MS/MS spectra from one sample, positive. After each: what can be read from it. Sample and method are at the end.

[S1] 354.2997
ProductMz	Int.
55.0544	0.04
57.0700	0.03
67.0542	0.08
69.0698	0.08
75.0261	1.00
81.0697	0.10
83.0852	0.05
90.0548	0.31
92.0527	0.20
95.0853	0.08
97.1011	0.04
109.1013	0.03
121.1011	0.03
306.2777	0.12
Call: Ion formula C21H40NO3+; adduct and structure open. Some main peaks are unassigned, so the spectrum may be mixed. Elutes at 519 s.

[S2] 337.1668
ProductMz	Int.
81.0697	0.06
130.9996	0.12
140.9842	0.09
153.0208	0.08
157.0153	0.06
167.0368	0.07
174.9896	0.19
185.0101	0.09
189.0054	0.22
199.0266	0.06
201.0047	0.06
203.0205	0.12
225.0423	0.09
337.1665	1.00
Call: Reads as nickel adduct ion (NiC18H31O2+). Confidence 0.80. Elutes at 519 s.

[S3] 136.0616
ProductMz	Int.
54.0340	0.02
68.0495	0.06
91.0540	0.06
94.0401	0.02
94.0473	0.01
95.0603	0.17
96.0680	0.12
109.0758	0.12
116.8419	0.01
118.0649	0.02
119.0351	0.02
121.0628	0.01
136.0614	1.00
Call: Precursor loses NH3 to 119.0351. Ion formula C5H6N5+; adduct and structure open. Elutes at 523 s.

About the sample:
Species: Mus musculus
Acquired on: Q Exactive
Project: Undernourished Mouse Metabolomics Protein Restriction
